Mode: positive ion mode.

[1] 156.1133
[84.0809,15](C5H10N+ (loss of C2H4N2O)) [111.0918,100](C6H11N2+ (loss of CH3NO)) [112.0758,7](C6H10NO+ (loss of CH4N2)) [156.1134,17](C7H14N3O+ precursor)
-> C7H14N3O+; most likely C7H13N3O as [M+H]+. No structure assigned. Likely class: Carboxylic acids and derivatives. Confidence 0.71. Retention 9.5 min. Collision energy 30.

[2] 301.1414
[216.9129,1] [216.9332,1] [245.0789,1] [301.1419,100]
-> [M+Na]+ of C16H22O4; a weak lead is Dibutyl phthalate, CCCCOC(=O)c1ccccc1C(=O)OCCCC or something close to it. Retention 9.5 min. Collision energy 30.

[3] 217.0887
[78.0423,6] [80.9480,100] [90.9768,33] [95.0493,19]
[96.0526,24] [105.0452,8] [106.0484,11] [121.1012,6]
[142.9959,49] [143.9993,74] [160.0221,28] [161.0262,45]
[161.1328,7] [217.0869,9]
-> Mass differences fit C4H8 to 161.0262. By mass alone: 95.0493 C6H7O+. Formula: undetermined. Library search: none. Retention 9.5 min. Collision energy 30.

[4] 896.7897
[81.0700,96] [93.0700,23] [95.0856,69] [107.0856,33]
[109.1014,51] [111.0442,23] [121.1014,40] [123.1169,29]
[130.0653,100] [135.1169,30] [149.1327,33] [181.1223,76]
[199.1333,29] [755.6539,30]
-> By mass alone: 149.1327 C11H17+, 130.0653 C9H8N+, 111.0442 C6H7O2+, 109.1014 C8H13+, 107.0856 C8H11+, 95.0856 C7H11+, 93.0700 C7H9+, 81.0700 C6H9+. Formula: undetermined. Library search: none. Retention 9.5 min. Collision energy 30.

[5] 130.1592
[74.0966,11](C4H12N+ (loss of C4H8)) [88.1122,53](C5H14N+ (loss of C3H6)) [130.1592,100](C8H20N+ precursor)
-> Composition C8H20N+; not identified further. Confidence 1.00. Retention 9.5 min. Collision energy 30.

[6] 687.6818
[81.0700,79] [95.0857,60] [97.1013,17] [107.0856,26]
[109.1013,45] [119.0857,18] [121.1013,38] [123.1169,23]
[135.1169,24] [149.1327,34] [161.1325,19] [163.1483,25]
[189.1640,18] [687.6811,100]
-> Formula candidates: C50H87+ 0.87. Top candidate: [M+H]+ of C50H86. Under C50H87+: peaks explained: 189.1640 C14H21+, 163.1483 C12H19+, 161.1325 C12H17+, 149.1327 C11H17+, 119.0857 C9H11+, 109.1013 C8H13+, 107.0856 C8H11+, 97.1013 C7H13+, 95.0857 C7H11+, 81.0700 C6H9+. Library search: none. Retention 9.6 min. Collision energy 30.

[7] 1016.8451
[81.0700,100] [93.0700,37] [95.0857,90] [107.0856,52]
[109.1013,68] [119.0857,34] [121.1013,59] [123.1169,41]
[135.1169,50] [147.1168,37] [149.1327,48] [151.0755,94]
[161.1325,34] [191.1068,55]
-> By mass alone: 161.1325 C12H17+, 151.0755 C9H11O2+, 149.1327 C11H17+, 147.1168 C11H15+, 119.0857 C9H11+, 109.1013 C8H13+, 107.0856 C8H11+, 95.0857 C7H11+, 93.0700 C7H9+, 81.0700 C6H9+. Formula: undetermined. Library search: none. Retention 9.6 min. Collision energy 30.

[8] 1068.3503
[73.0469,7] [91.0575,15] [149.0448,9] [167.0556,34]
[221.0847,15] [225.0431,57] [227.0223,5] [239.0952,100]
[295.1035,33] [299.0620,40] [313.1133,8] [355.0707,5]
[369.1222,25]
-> Reads as siloxane background ion. Confidence 0.95. Retention 9.6 min. Collision energy 30.

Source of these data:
Sample origin: Arabidopsis thaliana
Mass spectrometer: Thermo Q Exactive HF hybrid Orbitrap
Material: plant tissue
Method: lipidomics, CSH C18, positive mode
Dataset: Arabidopsis Nit1 knockout metabolomics
Accession: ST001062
